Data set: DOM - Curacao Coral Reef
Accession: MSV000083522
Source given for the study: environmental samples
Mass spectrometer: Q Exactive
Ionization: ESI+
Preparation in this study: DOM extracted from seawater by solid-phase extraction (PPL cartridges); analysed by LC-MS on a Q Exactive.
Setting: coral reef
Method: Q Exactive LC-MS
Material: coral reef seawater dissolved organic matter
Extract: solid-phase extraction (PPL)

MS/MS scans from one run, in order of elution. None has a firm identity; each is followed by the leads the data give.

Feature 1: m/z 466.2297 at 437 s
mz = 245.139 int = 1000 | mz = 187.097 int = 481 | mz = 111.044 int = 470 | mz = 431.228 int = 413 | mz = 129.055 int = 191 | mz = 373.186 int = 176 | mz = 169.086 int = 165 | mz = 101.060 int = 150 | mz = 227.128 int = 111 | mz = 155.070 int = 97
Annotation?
Tentative composition C20H36NO11+. Confidence 0.68.
Candidates for C20H32O11 [M+NH4]+, with the chance of each: CC(O)CC(=O)OC(C)CC(=O)OC(C)CC(=O)OC(C)CC(=O)OC(C)CC(=O)O 0.36; none of these 0.64
Peak formulas, by exact mass: 101.060 C5H9O2+; 111.044 C6H7O2+; 129.055 C6H9O3+; 155.070 C8H11O3+; 169.086 C9H13O3+; 187.097 C9H15O4+; 227.128 C12H19O4+; 245.139 C12H21O5+; 373.186 C18H29O8+

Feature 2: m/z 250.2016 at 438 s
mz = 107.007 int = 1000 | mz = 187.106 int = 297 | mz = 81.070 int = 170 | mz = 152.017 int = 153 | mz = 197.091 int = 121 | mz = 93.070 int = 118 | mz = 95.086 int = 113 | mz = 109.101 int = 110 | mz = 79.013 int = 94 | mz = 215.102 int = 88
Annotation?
Not annotated.

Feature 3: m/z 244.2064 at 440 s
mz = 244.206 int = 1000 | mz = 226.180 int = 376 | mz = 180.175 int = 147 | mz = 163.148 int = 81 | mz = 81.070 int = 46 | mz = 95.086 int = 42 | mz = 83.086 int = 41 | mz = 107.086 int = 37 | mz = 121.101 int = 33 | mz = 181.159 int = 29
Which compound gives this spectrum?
Small ions: 163.148 C12H19+, 121.101 C9H13+, 107.086 C8H11+, 95.086 C7H11+, 83.086 C6H11+, 81.070 C6H9+.

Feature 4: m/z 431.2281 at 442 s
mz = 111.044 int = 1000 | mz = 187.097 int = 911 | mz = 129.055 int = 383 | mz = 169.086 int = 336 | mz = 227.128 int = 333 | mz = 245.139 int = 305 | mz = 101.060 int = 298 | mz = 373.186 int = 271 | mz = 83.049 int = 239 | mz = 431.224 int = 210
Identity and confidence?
Ion C21H35O9+, likely [M+H]+ of C21H34O9; structure open. Confidence 0.84.
Peak formulas, by exact mass: 83.049 C5H7O+; 101.060 C5H9O2+; 111.044 C6H7O2+; 129.055 C6H9O3+; 169.086 C9H13O3+; 187.097 C9H15O4+; 227.128 C12H19O4+; 245.139 C12H21O5+; 373.186 C18H29O8+; 431.224 precursor

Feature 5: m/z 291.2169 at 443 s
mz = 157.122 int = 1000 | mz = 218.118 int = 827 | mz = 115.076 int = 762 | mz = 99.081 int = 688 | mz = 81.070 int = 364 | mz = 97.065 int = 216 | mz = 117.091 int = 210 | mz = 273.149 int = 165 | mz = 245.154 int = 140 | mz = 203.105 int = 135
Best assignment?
Ion C15H31O5+, likely [M+H]+ of C15H30O5; structure open. Confidence 0.82.
Peak formulas, by exact mass: 81.070 C6H9+; 97.065 C6H9O+; 99.081 C6H11O+; 115.076 C6H11O2+; 117.091 C6H13O2+; 157.122 C9H17O2+

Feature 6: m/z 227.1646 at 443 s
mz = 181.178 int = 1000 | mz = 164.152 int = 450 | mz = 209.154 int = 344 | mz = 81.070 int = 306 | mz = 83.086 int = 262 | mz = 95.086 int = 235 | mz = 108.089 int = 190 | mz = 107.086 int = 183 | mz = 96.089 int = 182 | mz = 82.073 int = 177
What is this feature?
Ion C13H23O3+, likely [M+H]+ of C13H22O3; structure open.

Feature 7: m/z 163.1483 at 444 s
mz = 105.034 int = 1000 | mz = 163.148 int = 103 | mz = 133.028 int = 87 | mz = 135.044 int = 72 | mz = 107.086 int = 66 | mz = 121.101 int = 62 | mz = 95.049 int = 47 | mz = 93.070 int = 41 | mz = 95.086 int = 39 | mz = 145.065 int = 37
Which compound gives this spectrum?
Tentative composition C12H19+.

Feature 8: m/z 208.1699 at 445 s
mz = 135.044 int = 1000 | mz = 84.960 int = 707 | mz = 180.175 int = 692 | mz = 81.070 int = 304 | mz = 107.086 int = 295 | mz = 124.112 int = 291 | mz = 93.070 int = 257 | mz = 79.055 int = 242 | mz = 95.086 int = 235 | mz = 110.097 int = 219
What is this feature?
Composition C13H22NO+; not identified further. A better scan would help confirm this. Confidence 0.97.
Candidates for C13H23NO2 [M+H-H2O]+, with the chance of each: 12-cyanododecanoic acid, N#CCCCCCCCCCCCC(=O)O 0.20; none of these 0.80
Peak formulas, by exact mass: 79.055 C6H7+; 81.070 C6H9+; 93.070 C7H9+; 95.086 C7H11+; 107.086 C8H11+; 110.097 C7H12N+; 124.112 C8H14N+; 180.175 C12H22N+
